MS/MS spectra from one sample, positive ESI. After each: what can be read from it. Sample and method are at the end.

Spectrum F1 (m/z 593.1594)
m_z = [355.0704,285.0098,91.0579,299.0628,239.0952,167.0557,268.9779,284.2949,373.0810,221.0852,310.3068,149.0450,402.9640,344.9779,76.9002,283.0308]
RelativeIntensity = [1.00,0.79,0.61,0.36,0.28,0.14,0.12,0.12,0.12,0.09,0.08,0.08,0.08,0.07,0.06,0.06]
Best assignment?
Reads as siloxane background ion. Retention 443 s.

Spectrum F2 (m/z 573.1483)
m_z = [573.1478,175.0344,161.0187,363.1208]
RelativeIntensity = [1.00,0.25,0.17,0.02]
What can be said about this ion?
Candidate ion formulas, none certain: C28H26N2NaO10+ 0.14. Retention 456 s.

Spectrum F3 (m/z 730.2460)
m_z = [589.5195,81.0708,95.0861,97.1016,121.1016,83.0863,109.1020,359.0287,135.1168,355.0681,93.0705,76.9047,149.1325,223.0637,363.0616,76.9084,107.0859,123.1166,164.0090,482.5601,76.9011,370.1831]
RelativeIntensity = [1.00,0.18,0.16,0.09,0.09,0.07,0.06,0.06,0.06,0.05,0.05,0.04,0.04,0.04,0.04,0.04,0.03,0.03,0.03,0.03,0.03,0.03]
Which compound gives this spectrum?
Low-mass fragments fit 135.1168 C10H15+, 121.1016 C9H13+, 109.1020 C8H13+, 97.1016 C7H13+, 95.0861 C7H11+, 83.0863 C6H11+, 81.0708 C6H9+. Retention 470 s.

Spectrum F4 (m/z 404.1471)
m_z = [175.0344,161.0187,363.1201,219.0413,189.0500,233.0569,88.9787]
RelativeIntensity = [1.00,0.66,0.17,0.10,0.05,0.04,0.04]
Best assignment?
Candidate ion formulas, none certain: C19H22N3O7+ 0.09; C14H27N3NaO7S+ 0.09. Retention 472 s.

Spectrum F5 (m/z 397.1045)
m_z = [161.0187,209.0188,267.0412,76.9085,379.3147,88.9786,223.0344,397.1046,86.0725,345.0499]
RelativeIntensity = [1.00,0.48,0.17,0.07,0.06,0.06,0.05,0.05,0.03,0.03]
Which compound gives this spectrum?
Candidate ion formulas, none certain: C20H17N2O7+ 0.16. Retention 474 s.

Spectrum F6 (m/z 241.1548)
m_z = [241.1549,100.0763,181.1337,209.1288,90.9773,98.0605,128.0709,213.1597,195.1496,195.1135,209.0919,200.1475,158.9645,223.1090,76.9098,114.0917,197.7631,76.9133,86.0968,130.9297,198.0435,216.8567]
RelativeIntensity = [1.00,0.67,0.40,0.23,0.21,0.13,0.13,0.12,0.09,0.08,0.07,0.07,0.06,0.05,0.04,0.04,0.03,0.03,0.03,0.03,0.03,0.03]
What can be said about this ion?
C12H21N2O3+; most likely C12H20N2O3 as [M+H]+. No structure assigned. Class: Carboxylic acids and derivatives. Retention 485 s.
Peak assignments: m/z 241.1549 C12H21N2O3+ (precursor) | m/z 213.1597 C11H21N2O2+ (CO lost) | m/z 209.1288 C11H17N2O2+ (CH4O lost) | m/z 195.1496 C11H19N2O+ (CH2O2 lost) | m/z 195.1135 C10H15N2O2+ (C2H6O lost) | m/z 181.1337 C10H17N2O+ (C2H4O2 lost) | m/z 128.0709 C6H10NO2+ (C6H11NO lost) | m/z 114.0917 C6H12NO+ (C6H9NO2 lost) | m/z 100.0763 C5H10NO+ (C7H11NO2 lost) | m/z 98.0605 C5H8NO+ (C7H13NO2 lost) | m/z 86.0968 C5H12N+ (C7H9NO3 lost)
Ranked candidates for C12H20N2O3 [M+H]+: Gallaecimonamide B, COC12CCCN1C(=O)C(CC(C)C)NC2=O 0.21 | Methylcordysinin A, COC1CCC2C(=O)NC(CC(C)C)C(=O)N12 0.13 | none of these 0.66

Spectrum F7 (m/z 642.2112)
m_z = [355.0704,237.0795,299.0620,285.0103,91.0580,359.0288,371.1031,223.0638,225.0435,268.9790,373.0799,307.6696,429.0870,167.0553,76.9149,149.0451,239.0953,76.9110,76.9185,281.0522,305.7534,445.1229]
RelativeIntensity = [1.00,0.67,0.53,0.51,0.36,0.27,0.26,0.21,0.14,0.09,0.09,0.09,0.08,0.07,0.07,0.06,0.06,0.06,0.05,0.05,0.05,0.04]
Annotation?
Reads as siloxane background ion. Retention 499 s.

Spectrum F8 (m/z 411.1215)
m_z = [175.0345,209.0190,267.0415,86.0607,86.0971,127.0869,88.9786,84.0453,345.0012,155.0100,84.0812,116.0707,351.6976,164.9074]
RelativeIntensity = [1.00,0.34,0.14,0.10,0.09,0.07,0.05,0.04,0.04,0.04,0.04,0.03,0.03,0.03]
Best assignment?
Low-mass fragments fit 127.0869 C6H11N2O+, 86.0971 C5H12N+, 86.0607 C4H8NO+. Retention 528 s.

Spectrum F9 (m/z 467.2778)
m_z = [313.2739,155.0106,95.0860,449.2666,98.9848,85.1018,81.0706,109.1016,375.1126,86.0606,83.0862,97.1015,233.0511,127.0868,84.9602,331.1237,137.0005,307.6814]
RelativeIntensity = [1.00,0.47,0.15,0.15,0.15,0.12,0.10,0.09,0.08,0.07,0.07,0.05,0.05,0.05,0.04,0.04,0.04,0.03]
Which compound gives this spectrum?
Tentative composition C22H44O8P+. Retention 529 s.
Peak assignments: m/z 449.2666 C22H42O7P+ (H2O lost) | m/z 313.2739 C19H37O3+ (C3H7O5P lost) | m/z 155.0106 C3H8O5P+ | m/z 109.1016 C8H13+ | m/z 98.9848 H4O4P+ | m/z 97.1015 C7H13+ | m/z 95.0860 C7H11+ | m/z 85.1018 C6H13+ | m/z 83.0862 C6H11+ | m/z 81.0706 C6H9+

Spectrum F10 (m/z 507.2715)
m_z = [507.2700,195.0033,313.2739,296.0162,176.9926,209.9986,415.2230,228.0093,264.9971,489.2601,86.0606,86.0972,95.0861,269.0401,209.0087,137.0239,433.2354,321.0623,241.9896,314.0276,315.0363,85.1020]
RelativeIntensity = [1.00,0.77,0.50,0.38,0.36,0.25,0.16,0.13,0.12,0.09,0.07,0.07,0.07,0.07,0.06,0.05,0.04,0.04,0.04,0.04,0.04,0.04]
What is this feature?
Likely the lipid LPG 16:0 (C22H45O9P, [M+Na]+). Retention 529 s.
Peak assignments: m/z 507.2700 C22H45NaO9P+ (precursor) | m/z 489.2601 C22H43NaO8P+ (H2O lost) | m/z 313.2739 C19H37O3+ (C3H8NaO6P lost) | m/z 195.0033 C3H9NaO6P+ | m/z 176.9926 C3H7NaO5P+ | m/z 137.0239 C7H5O3+ | m/z 95.0861 C7H11+ | m/z 85.1020 C6H13+

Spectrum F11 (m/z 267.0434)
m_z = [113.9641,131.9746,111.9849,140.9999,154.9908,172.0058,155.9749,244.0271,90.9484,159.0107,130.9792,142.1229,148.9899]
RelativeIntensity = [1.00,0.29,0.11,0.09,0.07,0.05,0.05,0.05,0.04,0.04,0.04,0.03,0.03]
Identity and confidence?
Candidate ion formulas, none certain: C11H11N2O4S+ 0.80. Top candidate: [M+H]+ of C11H10N2O4S. Under C11H11N2O4S+: main product ions: 172.0058 C6H6NO3S+, 154.9908 C5H3N2O2S+, 140.9999 C6H5O2S+, 131.9746 C3H2NO3S+, 113.9641 C3NO2S+, 111.9849 C4H2NOS+. Retention 534 s.

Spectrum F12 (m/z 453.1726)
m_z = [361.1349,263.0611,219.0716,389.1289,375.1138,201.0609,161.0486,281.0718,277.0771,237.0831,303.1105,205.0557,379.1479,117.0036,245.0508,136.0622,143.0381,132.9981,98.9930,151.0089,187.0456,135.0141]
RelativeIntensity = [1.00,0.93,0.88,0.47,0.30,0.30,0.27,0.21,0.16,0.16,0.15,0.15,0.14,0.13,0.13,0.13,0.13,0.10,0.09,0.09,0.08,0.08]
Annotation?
Reads as metal adduct ion. Retention 539 s.

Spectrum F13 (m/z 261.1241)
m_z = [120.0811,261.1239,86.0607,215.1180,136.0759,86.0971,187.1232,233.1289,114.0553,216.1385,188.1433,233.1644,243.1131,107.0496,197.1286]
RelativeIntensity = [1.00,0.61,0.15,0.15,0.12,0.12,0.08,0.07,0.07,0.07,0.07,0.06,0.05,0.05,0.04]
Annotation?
Likely cyclo(-L-Phe-D-6-Hyp), O=C1C(Cc2ccccc2)N=C(O)C2(O)CCCN12 or a close isomer (C14H16N2O3, [M+H]+). Class: Carboxylic acids and derivatives. Retention 671 s.
Peak assignments: m/z 261.1239 C14H17N2O3+ (precursor) | m/z 243.1131 C14H15N2O2+ (H2O lost) | m/z 233.1289 C13H17N2O2+ (CO lost) | m/z 215.1180 C13H15N2O+ (CH2O2 lost) | m/z 187.1232 C12H15N2+ (C2H2O3 lost) | m/z 136.0759 C8H10NO+ (C6H7NO2 lost) | m/z 120.0811 C8H10N+ (C6H7NO3 lost) | m/z 114.0553 C5H8NO2+ (C9H9NO lost) | m/z 107.0496 C7H7O+ (C7H10N2O2 lost) | m/z 86.0971 C5H12N+ (C9H5NO3 lost) | m/z 86.0607 C4H8NO+ (C10H9NO2 lost)
Ranked candidates for C14H16N2O3 [M+H]+: cyclo(Phe-4-Hyp), O=C1C(Cc2ccccc2)N=C(O)C2CC(O)CN12 0.30 | cyclo(-L-Phe-D-6-Hyp), O=C1C(Cc2ccccc2)N=C(O)C2(O)CCCN12 0.22 | O=C1NC(Cc2ccccc2)C(=O)N2CCC(O)C12 0.08 | 3S-hydroxylcyclo(S-Pro-S-Phe), O=C1NC(Cc2ccccc2)C(=O)N2C(O)CCC12 0.06 | none of these 0.34

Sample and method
Organism or sample type: Alteromonas
Mass spectrometer: Q Exactive
Preparation in this study: Culture extracts, PPL solid-phase extraction, with or without acidification to pH 2; Q Exactive DDA-MS/MS, native ESI with or without post-column iron addition.
Medium: iron-free medium
Extract: PPL SPE, acidified to pH 2
Genotype: wild type
Title: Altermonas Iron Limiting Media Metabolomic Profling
